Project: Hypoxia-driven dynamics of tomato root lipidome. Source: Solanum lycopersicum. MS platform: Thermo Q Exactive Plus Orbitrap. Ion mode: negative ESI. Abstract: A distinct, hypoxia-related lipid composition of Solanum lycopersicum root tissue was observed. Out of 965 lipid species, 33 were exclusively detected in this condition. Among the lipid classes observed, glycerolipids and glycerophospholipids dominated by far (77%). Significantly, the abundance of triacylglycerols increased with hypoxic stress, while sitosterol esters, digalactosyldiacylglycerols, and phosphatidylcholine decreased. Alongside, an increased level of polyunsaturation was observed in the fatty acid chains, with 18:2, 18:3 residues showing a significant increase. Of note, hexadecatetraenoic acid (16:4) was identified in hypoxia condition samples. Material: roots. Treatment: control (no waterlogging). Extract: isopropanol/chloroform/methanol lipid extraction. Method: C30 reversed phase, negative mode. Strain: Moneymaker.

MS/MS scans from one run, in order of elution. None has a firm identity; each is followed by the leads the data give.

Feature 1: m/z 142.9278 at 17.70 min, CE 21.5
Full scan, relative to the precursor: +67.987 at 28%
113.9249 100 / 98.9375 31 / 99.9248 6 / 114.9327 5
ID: Likely inorganic or metal-containing ion.

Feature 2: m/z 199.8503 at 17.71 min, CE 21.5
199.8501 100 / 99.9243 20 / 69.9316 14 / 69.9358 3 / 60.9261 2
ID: Likely inorganic or metal-containing ion. A better scan would help confirm this.

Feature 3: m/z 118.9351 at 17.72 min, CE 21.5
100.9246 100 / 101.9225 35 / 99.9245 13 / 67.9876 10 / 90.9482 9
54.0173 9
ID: Likely inorganic or metal-containing ion. A better scan would help confirm this. The spectrum may be mixed.

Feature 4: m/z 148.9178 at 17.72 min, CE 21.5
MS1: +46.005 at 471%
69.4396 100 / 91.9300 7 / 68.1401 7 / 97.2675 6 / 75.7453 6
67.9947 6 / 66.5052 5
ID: Likely inorganic or metal-containing ion. A better scan would help confirm this.

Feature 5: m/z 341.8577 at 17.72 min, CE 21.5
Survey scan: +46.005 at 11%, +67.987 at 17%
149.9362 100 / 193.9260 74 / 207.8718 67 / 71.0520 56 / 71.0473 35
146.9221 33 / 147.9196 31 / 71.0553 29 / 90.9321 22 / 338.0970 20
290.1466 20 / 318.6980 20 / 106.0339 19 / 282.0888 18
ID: Likely inorganic or metal-containing ion.

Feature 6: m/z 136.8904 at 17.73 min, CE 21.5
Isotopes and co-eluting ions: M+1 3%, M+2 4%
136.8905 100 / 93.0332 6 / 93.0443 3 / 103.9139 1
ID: Likely inorganic or metal-containing ion. A better scan would help confirm this.

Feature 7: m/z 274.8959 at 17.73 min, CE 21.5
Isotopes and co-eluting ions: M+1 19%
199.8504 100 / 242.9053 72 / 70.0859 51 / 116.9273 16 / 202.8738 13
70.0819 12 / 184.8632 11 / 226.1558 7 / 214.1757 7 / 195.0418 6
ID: Likely inorganic or metal-containing ion.

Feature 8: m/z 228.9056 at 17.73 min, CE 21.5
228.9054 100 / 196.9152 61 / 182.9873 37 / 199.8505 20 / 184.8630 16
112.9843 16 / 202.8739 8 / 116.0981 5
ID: Likely inorganic or metal-containing ion.

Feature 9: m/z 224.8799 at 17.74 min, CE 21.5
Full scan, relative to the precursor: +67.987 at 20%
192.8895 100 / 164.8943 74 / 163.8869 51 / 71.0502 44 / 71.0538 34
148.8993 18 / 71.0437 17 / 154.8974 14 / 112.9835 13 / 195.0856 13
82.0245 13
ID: Likely inorganic or metal-containing ion.

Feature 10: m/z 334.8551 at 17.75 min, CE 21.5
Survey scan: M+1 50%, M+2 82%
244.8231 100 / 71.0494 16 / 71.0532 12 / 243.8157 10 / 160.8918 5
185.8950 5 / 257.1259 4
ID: Likely inorganic or metal-containing ion.

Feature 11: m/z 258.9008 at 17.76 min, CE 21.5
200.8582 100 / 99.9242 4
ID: Likely inorganic or metal-containing ion. A better scan would help confirm this.

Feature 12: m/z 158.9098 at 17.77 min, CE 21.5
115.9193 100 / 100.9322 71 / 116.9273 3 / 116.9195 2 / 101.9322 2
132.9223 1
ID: Likely inorganic or metal-containing ion. The spectrum may be mixed.

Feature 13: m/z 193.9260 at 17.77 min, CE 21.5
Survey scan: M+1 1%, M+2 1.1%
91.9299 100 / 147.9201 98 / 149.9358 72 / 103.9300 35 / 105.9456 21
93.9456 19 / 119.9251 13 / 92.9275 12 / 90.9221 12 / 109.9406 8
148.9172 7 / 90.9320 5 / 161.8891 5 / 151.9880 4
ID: Likely inorganic or metal-containing ion.

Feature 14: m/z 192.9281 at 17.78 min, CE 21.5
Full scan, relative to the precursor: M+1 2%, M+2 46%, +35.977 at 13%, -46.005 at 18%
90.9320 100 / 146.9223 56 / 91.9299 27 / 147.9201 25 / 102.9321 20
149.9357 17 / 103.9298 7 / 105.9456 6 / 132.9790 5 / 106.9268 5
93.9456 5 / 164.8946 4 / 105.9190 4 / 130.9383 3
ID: Likely inorganic or metal-containing ion.

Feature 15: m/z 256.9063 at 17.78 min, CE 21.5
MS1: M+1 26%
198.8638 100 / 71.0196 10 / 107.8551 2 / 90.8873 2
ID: Likely inorganic or metal-containing ion.
